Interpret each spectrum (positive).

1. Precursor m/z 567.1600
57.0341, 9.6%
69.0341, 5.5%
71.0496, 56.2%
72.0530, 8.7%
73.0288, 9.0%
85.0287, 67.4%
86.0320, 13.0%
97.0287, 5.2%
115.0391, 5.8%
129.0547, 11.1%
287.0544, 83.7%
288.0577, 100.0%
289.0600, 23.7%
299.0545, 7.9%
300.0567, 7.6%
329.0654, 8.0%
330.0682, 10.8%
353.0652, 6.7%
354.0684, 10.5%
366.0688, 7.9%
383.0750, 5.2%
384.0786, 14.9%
Fragments with one fitting formula: 129.0547 C6H9O3+, 115.0391 C5H7O3+, 97.0287 C5H5O2+, 85.0287 C4H5O2+, 73.0288 C3H5O2+, 71.0496 C4H7O+, 69.0341 C4H5O+, 57.0341 C3H5O+. Formula: undetermined. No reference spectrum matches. RT 130 s.

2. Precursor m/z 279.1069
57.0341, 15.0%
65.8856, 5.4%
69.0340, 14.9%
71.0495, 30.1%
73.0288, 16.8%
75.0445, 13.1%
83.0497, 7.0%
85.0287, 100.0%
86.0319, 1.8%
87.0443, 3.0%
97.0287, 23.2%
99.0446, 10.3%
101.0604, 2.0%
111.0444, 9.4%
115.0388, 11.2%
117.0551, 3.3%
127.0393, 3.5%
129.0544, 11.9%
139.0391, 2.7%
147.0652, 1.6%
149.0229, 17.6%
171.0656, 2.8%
Fragments with one fitting formula: 115.0388 C5H7O3+, 111.0444 C6H7O2+, 99.0446 C5H7O2+, 97.0287 C5H5O2+, 85.0287 C4H5O2+, 83.0497 C5H7O+, 75.0445 C3H7O2+, 73.0288 C3H5O2+, 71.0495 C4H7O+, 69.0340 C4H5O+, 57.0341 C3H5O+. Formula: undetermined. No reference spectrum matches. RT 130 s.

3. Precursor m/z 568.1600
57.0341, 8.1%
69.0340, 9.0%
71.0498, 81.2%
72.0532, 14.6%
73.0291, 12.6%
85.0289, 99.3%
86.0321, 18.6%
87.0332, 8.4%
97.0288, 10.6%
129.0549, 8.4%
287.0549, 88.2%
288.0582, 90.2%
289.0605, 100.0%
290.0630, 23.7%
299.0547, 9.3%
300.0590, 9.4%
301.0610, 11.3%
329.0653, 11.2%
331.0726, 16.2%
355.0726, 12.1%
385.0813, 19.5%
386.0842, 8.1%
Fragments with one fitting formula: 129.0549 C6H9O3+, 97.0288 C5H5O2+, 85.0289 C4H5O2+, 73.0291 C3H5O2+, 71.0498 C4H7O+, 69.0340 C4H5O+, 57.0341 C3H5O+. Formula: undetermined. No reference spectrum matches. RT 131 s.

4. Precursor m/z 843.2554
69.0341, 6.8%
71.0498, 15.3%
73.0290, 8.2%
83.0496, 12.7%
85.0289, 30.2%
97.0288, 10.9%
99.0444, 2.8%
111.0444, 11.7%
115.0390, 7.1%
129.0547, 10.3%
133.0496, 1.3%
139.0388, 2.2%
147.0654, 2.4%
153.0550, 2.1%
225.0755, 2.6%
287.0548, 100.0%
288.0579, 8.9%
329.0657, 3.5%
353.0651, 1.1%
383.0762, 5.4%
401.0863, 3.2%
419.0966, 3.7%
Fragments with one fitting formula: 129.0547 C6H9O3+, 115.0390 C5H7O3+, 111.0444 C6H7O2+, 97.0288 C5H5O2+, 85.0289 C4H5O2+, 83.0496 C5H7O+, 73.0290 C3H5O2+, 71.0498 C4H7O+, 69.0341 C4H5O+. Formula: undetermined. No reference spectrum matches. RT 131 s.

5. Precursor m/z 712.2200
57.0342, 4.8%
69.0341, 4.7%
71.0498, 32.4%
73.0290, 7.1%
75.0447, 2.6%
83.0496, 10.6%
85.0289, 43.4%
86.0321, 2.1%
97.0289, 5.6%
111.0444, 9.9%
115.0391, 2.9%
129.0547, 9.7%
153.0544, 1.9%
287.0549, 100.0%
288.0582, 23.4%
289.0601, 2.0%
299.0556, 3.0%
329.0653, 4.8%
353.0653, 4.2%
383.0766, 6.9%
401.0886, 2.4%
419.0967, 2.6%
Ion formula probably C32H39O18+. What was isolated is the M+1 isotope of that ion. Confidence 0.71. RT 131 s.

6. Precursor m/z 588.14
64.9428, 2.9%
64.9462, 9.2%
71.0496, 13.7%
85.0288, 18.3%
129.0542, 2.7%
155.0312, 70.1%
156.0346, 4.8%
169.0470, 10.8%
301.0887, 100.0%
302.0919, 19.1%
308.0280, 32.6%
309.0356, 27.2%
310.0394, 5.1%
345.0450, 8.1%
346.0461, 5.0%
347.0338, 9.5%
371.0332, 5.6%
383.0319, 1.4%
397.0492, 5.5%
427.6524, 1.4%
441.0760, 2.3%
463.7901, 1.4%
Ion formula C26H28NaO14+; adduct and structure open. What was isolated is the M+1 isotope of that ion. RT 131 s.

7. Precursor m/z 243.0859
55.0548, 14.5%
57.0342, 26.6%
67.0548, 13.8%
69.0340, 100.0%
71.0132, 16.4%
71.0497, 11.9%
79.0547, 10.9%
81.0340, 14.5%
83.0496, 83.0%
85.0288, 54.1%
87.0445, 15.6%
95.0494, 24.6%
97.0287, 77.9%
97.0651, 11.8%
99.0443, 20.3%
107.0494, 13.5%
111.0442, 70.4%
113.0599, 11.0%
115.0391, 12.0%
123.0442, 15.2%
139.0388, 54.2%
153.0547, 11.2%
Fragments with one fitting formula: 153.0547 C8H9O3+, 123.0442 C7H7O2+, 115.0391 C5H7O3+, 113.0599 C6H9O2+, 111.0442 C6H7O2+, 107.0494 C7H7O+, 99.0443 C5H7O2+, 97.0651 C6H9O+, 97.0287 C5H5O2+, 95.0494 C6H7O+, 87.0445 C4H7O2+, 85.0288 C4H5O2+, 83.0496 C5H7O+, 81.0340 C5H5O+, 79.0547 C6H7+, 71.0497 C4H7O+, 71.0132 C3H3O2+, 69.0340 C4H5O+, 67.0548 C5H7+, 57.0342 C3H5O+, 55.0548 C4H7+. Formula: undetermined. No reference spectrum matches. RT 131 s.

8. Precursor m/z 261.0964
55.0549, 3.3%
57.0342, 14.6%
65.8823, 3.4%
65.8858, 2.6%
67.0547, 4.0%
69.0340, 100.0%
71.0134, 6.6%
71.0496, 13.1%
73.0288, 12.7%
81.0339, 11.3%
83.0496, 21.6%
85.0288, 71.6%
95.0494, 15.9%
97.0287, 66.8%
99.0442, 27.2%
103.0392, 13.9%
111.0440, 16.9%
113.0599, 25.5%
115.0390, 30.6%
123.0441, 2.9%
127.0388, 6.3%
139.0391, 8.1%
Fragments with one fitting formula: 139.0391 C7H7O3+, 127.0388 C6H7O3+, 115.0390 C5H7O3+, 113.0599 C6H9O2+, 111.0440 C6H7O2+, 103.0392 C4H7O3+, 99.0442 C5H7O2+, 97.0287 C5H5O2+, 95.0494 C6H7O+, 85.0288 C4H5O2+, 83.0496 C5H7O+, 81.0339 C5H5O+, 73.0288 C3H5O2+, 71.0496 C4H7O+, 71.0134 C3H3O2+, 69.0340 C4H5O+. Formula: undetermined. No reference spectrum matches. RT 131 s.

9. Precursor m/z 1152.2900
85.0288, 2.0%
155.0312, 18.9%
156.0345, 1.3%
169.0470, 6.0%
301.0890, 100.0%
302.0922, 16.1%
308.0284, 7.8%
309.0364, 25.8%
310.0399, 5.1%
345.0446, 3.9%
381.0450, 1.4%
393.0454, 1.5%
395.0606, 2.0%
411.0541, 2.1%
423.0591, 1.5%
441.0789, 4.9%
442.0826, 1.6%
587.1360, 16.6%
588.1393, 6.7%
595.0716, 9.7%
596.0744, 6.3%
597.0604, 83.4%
Ion formula C52H56NaO28+; adduct and structure open. What was isolated is the M+1 isotope of that ion. Confidence 0.97. RT 132 s.

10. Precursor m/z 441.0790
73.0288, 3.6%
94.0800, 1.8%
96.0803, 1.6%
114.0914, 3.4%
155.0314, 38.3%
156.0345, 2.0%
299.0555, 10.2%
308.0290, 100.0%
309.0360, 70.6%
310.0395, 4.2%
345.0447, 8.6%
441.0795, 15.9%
Formula: undetermined. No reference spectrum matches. RT 134 s.

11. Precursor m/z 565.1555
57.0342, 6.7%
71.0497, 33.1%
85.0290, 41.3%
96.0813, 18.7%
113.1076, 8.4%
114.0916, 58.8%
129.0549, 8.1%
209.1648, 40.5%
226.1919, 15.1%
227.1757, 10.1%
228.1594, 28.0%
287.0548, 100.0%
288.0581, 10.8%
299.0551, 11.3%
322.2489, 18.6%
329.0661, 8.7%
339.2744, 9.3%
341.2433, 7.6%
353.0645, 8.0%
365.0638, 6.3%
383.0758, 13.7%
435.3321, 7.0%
Fragments with one fitting formula: 129.0549 C6H9O3+, 114.0916 C6H12NO+, 113.1076 C6H13N2+, 96.0813 C6H10N+, 85.0290 C4H5O2+, 71.0497 C4H7O+, 57.0342 C3H5O+. Formula: undetermined. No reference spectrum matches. RT 136 s.

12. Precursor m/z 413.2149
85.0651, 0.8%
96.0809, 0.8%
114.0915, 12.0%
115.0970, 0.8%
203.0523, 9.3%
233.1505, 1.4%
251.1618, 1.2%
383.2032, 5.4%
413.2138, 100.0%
Fragments with one fitting formula: 114.0915 C6H12NO+, 96.0809 C6H10N+, 85.0651 C5H9O+. Formula: undetermined. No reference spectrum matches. RT 148 s.

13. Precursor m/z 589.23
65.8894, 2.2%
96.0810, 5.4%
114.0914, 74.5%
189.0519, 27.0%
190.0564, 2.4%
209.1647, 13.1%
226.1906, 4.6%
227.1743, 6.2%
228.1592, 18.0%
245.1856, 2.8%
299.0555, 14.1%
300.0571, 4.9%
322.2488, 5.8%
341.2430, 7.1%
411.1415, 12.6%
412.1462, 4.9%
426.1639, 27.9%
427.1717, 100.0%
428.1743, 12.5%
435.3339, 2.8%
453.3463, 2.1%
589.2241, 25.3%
Fragments with one fitting formula: 114.0914 C6H12NO+, 96.0810 C6H10N+. Formula: undetermined. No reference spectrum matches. RT 158 s.

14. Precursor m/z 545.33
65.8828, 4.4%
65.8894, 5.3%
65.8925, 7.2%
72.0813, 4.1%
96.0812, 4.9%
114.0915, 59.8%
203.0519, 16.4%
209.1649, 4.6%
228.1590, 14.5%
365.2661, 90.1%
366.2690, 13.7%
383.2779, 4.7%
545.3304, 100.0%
Fragments with one fitting formula: 114.0915 C6H12NO+, 96.0812 C6H10N+. Formula: undetermined. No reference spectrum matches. RT 163 s.

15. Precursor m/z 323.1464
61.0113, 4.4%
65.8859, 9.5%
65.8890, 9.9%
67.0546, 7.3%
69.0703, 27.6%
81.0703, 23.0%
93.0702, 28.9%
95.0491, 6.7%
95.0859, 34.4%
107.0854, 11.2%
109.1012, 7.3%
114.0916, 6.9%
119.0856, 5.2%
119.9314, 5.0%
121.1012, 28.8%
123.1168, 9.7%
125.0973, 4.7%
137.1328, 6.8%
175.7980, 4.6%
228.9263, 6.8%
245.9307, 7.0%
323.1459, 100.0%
Fragments with one fitting formula: 137.1328 C10H17+, 123.1168 C9H15+, 119.0856 C9H11+, 114.0916 C6H12NO+, 109.1012 C8H13+, 107.0854 C8H11+, 95.0859 C7H11+, 95.0491 C6H7O+, 93.0702 C7H9+, 81.0703 C6H9+, 69.0703 C5H9+, 67.0546 C5H7+. Formula: undetermined. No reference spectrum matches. RT 167 s.

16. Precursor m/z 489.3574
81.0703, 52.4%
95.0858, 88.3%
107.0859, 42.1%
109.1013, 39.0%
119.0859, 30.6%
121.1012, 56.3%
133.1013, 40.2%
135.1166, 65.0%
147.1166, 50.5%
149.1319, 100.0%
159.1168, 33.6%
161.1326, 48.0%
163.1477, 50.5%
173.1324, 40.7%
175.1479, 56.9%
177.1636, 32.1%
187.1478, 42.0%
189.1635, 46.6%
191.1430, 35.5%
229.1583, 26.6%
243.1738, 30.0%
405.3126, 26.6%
Fragments with one fitting formula: 173.1324 C13H17+, 161.1326 C12H17+, 159.1168 C12H15+, 147.1166 C11H15+, 135.1166 C10H15+, 133.1013 C10H13+, 119.0859 C9H11+, 109.1013 C8H13+, 107.0859 C8H11+, 95.0858 C7H11+, 81.0703 C6H9+. Formula: undetermined. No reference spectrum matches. RT 173 s.

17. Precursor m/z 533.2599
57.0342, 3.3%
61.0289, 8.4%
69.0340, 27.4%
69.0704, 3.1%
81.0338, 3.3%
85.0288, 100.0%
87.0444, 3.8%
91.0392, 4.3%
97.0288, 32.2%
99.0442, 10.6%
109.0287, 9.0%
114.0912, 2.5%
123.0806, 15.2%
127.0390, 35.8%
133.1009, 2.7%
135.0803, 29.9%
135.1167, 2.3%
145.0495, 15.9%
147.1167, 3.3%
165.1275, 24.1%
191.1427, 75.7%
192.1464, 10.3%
Fragments with one fitting formula: 165.1275 C11H17O+, 135.0803 C9H11O+, 127.0390 C6H7O3+, 123.0806 C8H11O+, 109.0287 C6H5O2+, 99.0442 C5H7O2+, 97.0288 C5H5O2+, 85.0288 C4H5O2+, 69.0340 C4H5O+, 61.0289 C2H5O2+. Formula: undetermined. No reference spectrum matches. RT 175 s.

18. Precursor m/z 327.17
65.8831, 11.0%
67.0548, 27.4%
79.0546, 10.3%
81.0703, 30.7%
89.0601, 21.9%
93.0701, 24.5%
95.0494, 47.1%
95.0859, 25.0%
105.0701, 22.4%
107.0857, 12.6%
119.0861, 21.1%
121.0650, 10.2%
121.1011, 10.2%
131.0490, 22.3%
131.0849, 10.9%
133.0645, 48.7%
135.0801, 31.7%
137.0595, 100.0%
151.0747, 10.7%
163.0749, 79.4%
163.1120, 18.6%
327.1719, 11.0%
Fragments with one fitting formula: 163.1120 C11H15O+, 121.0650 C8H9O+, 119.0861 C9H11+, 107.0857 C8H11+, 105.0701 C8H9+, 95.0859 C7H11+, 95.0494 C6H7O+, 93.0701 C7H9+, 89.0601 C4H9O2+, 81.0703 C6H9+, 79.0546 C6H7+, 67.0548 C5H7+. Commonly read as 89.0601 (polyethylene glycol unit), though other structures fit. Formula: undetermined. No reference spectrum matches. RT 213 s.

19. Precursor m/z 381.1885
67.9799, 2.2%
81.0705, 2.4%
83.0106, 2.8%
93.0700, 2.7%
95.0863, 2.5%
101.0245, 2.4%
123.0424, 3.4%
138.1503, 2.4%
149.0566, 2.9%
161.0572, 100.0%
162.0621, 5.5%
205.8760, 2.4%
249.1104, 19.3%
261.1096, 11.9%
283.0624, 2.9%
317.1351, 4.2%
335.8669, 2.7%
Formula: undetermined. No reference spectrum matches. RT 214 s.

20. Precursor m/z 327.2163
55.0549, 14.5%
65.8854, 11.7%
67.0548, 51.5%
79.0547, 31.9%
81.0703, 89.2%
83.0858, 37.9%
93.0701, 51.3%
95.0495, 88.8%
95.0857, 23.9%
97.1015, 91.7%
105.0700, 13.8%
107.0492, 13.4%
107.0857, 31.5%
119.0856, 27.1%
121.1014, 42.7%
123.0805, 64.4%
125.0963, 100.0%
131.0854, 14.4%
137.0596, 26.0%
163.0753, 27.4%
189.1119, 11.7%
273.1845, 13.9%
Fragments with one fitting formula: 125.0963 C8H13O+, 123.0805 C8H11O+, 119.0856 C9H11+, 107.0857 C8H11+, 107.0492 C7H7O+, 105.0700 C8H9+, 97.1015 C7H13+, 95.0857 C7H11+, 95.0495 C6H7O+, 93.0701 C7H9+, 83.0858 C6H11+, 81.0703 C6H9+, 79.0547 C6H7+, 67.0548 C5H7+, 55.0549 C4H7+. Formula: undetermined. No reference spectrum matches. RT 218 s.

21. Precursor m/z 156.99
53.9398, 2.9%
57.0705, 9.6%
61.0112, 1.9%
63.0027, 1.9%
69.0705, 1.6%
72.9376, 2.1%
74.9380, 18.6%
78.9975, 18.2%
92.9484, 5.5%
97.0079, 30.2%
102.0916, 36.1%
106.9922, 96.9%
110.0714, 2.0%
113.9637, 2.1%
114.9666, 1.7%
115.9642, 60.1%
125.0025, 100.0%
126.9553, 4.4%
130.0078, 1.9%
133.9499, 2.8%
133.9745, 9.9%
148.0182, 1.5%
Formula: undetermined. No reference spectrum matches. RT 233 s.

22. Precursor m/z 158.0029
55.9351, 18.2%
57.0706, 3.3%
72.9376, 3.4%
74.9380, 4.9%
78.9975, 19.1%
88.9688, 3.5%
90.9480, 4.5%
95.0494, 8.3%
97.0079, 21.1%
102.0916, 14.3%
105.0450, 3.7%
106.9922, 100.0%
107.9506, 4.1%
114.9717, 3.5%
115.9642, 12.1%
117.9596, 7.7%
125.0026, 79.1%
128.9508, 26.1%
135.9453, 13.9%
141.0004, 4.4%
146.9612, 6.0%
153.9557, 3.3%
Formula: undetermined. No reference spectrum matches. RT 237 s.

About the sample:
Sample origin: Euphorbiaceae
MS platform: Q-Exactive Plus
Preparation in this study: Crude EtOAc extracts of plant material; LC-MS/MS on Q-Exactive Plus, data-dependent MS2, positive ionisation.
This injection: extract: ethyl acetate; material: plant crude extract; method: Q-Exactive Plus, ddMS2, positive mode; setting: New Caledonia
Study: New Caledonian Euphorbiaceae part2
Accession: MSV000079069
